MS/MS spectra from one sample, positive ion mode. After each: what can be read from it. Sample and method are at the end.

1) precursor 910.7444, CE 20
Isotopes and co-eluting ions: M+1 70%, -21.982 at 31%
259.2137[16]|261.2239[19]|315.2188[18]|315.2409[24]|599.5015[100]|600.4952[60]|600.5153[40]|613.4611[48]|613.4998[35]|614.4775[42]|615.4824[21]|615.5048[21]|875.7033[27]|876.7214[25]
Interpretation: The ion is C57H100NO7+. A better scan would help confirm this. Confidence 0.93. RT 6.9 min.

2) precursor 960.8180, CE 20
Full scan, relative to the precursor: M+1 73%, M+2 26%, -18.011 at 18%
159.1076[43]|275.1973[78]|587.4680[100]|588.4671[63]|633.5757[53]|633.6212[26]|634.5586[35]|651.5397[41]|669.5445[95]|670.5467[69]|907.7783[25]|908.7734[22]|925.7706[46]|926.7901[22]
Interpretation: The ion is C59H110NO8+. A better scan would help confirm this. RT 7.1 min.

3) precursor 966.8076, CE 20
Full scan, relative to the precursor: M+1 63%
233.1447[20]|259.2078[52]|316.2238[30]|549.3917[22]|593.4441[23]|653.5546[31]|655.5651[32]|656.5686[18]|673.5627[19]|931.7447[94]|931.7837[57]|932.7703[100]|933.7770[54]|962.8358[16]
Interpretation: Best ion formula, uncertain: C61H108NO7+. A better scan would help confirm this. RT 7.2 min.

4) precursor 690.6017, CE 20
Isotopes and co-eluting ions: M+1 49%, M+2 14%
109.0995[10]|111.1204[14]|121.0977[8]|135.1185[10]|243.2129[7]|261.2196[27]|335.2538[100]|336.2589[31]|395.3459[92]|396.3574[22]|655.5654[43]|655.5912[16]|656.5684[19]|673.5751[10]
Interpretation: Neutral losses: NH3 to 673.5751, H2O + NH3 to 655.5654. The ion is C43H80NO5+. A better scan would help confirm this. Some main peaks are unassigned, so the spectrum may be mixed. RT 6.0 min.

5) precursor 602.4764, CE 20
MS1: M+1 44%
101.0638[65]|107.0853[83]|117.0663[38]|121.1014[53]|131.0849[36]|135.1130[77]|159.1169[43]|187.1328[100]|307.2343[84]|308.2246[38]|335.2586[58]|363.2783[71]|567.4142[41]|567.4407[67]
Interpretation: Neutral losses: H2O + NH3 to 567.4407. Fragment formulas: 187.1328 C10H19O3+, 107.0853 C8H11+. Best ion formula, uncertain: C37H64NO5+. RT 4.1 min.

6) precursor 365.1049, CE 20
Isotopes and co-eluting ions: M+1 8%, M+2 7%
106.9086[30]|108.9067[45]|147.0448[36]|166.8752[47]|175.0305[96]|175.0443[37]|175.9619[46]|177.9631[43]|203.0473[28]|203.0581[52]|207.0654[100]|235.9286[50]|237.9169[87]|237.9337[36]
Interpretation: Best ion formula, uncertain: C12H22NaO11+. A better scan would help confirm this. Some main peaks are unassigned, so the spectrum may be mixed. RT 0.3 min.

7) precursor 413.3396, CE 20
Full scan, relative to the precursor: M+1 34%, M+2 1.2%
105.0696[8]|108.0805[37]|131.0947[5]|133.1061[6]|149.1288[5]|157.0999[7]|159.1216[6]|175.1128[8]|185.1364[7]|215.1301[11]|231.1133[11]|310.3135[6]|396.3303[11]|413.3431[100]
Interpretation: Best ion formula, uncertain: C28H45O2+. A better scan would help confirm this. RT 3.1 min.

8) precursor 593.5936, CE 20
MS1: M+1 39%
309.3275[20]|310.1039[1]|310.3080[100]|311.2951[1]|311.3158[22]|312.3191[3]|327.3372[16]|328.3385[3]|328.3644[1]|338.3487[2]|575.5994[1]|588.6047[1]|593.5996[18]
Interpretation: Best ion formula, uncertain: C38H77N2O2+. A better scan would help confirm this. RT 5.8 min.

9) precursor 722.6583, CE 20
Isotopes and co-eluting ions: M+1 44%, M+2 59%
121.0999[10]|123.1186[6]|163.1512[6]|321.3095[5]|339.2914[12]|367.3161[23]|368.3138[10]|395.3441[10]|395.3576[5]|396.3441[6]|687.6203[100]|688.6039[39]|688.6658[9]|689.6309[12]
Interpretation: The ion is C45H88NO5+. A better scan would help confirm this. RT 7.1 min.

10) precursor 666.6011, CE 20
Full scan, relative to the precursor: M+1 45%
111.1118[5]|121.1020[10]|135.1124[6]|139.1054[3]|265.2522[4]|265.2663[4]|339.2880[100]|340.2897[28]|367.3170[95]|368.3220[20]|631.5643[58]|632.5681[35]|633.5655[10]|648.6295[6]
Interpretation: Neutral losses: H2O + NH3 to 631.5643. The ion is C41H80NO5+. A better scan would help confirm this. RT 6.1 min.

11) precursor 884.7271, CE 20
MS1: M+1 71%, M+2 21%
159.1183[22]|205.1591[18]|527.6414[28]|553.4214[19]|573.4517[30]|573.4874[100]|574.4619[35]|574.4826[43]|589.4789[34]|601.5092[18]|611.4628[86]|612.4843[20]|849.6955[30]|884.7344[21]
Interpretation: Neutral losses: H2O + NH3 to 849.6955. Assigned ions: 849.6955 C55H93O6+, 574.4826 C36H64NO4+, 573.4874 C37H65O4+, 573.4517 C36H61O5+. Best ion formula, uncertain: C55H98NO7+. Confidence 0.61. RT 6.9 min.

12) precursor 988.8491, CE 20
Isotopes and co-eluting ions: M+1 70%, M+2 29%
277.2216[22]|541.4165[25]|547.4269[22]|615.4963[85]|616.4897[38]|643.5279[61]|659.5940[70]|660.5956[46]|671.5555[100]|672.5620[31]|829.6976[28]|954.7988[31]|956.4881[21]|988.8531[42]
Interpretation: Best ion formula, uncertain: C61H114NO8+. A better scan would help confirm this. RT 7.3 min.

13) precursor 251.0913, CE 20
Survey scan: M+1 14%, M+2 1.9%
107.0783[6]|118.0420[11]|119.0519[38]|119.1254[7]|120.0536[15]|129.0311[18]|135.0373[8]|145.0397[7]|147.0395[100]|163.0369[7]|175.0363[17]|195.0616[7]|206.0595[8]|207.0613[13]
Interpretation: Best ion formula, uncertain: C13H15O5+. A better scan would help confirm this. Some main peaks are unassigned, so the spectrum may be mixed. RT 0.3 min.

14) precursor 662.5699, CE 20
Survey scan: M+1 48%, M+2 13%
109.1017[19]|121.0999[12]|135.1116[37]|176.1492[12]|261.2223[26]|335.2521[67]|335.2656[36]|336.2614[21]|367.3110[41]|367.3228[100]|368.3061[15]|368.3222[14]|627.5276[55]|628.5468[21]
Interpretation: The ion is C41H76NO5+. A better scan would help confirm this. RT 5.5 min.

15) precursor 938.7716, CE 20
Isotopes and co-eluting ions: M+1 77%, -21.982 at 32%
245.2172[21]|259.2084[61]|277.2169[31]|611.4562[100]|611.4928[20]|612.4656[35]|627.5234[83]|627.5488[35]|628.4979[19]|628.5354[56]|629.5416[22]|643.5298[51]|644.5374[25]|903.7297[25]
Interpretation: Best ion formula, uncertain: C57H105NNaO7+. This ion alone may not settle the call. RT 7.3 min.

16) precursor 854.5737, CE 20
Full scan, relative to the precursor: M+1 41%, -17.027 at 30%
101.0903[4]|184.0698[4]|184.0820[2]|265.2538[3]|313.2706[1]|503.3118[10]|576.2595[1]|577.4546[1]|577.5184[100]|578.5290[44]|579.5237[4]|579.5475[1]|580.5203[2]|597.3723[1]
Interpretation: Best ion formula, uncertain: C43H85NO13P+. Likely class: Glycerophospholipids. Confidence 0.87. RT 4.1 min.

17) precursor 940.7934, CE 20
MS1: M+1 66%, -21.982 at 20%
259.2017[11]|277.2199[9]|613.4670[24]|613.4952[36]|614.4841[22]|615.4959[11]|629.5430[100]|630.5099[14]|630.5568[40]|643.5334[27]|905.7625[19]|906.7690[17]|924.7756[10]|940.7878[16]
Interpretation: Neutral losses: H2O + NH3 to 905.7625. Best ion formula, uncertain: C59H106NO7+. RT 7.6 min.

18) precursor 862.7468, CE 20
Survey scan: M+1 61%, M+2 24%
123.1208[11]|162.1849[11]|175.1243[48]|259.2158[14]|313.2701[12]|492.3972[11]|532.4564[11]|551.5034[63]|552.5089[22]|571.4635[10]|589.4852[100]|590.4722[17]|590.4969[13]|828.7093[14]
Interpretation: Best ion formula, uncertain: C53H100NO7+. Confidence 0.75. RT 7.4 min.

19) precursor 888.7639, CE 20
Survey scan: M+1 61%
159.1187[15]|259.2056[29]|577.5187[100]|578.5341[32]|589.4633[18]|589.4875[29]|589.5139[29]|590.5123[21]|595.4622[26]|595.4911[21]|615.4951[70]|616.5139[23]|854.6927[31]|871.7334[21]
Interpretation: Best ion formula, uncertain: C55H102NO7+. Likely class: Glycerolipids. Confidence 0.76. RT 7.4 min.

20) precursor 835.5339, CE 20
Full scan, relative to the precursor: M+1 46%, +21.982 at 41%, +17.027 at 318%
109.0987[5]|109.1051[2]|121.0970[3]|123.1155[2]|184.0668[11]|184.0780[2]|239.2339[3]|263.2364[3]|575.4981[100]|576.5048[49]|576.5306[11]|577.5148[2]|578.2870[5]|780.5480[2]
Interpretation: A weak lead: PI 34:2, C43H79O13P, [M+H]+. Confidence 0.62. RT 3.9 min.

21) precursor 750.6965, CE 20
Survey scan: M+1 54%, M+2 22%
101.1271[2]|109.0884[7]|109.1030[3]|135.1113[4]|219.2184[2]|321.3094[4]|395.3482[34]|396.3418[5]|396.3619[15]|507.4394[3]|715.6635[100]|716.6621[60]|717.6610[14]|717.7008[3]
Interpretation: Neutral losses: H2O + NH3 to 715.6635. C47H92NO5+; most likely C47H88O5 as [M+NH4]+. No structure assigned. Likely class: Glycerolipids. A better scan would help confirm this. Confidence 0.74. RT 7.6 min.

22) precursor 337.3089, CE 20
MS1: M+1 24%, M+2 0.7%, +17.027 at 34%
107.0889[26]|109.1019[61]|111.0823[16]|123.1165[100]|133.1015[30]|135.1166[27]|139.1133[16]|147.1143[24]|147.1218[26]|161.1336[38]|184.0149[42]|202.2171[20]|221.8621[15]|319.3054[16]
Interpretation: Best ion formula, uncertain: C22H41O2+. Some main peaks are unassigned, so the spectrum may be mixed. RT 3.3 min.

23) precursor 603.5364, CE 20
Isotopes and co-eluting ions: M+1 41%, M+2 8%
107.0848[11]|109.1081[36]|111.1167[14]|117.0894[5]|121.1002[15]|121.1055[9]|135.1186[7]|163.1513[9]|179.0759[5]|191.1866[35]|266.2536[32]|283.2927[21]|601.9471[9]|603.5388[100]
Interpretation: The ion is C39H71O4+. A better scan would help confirm this. RT 5.7 min.

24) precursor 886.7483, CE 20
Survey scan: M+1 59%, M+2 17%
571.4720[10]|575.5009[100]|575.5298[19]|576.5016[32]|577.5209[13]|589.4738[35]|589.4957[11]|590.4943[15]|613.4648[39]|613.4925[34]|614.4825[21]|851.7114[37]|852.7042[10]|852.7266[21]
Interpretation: Neutral losses: H2O + NH3 to 851.7114. Best ion formula, uncertain: C55H100NO7+. Likely class: Glycerolipids. Confidence 0.82. RT 7.1 min.

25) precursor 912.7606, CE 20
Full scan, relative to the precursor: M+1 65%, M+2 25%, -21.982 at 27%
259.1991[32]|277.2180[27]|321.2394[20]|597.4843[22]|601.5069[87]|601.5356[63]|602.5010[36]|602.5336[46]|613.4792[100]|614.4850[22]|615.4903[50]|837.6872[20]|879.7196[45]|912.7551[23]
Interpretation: The ion is C57H102NO7+. A better scan would help confirm this. RT 7.2 min.

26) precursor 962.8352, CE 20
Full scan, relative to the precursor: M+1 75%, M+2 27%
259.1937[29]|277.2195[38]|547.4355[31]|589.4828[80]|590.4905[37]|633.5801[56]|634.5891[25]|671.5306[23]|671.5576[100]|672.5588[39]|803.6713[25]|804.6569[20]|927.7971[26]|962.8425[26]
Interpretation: Main product ions: 633.5801 C41H77O4+, 589.4828 C37H65O5+. The ion is C59H112NO8+. Confidence 0.98. RT 7.3 min.

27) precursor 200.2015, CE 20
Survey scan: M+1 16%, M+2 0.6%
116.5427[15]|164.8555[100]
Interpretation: Best ion formula, uncertain: C12H26NO+. A better scan would help confirm this. Some main peaks are unassigned, so the spectrum may be mixed. RT 1.2 min.

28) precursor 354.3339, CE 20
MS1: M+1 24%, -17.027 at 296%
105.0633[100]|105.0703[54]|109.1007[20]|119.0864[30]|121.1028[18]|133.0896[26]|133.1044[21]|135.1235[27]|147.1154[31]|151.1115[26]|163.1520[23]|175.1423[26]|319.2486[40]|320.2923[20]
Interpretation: Best ion formula, uncertain: C22H44NO2+. This ion alone may not settle the call. Some main peaks are unassigned, so the spectrum may be mixed. RT 3.3 min.

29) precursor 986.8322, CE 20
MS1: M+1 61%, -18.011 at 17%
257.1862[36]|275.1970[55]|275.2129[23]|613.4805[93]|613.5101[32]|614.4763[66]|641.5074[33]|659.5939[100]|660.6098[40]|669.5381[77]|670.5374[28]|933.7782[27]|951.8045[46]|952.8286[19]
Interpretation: The ion is C61H112NO8+. Likely class: Glycerolipids. A better scan would help confirm this. Confidence 0.96. RT 7.2 min.

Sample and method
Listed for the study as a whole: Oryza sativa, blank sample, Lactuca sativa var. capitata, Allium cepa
Instrument: Waters Xevo G2 Q-Tof
Sample: organism: Brassica napus; tissue: seed
Dataset: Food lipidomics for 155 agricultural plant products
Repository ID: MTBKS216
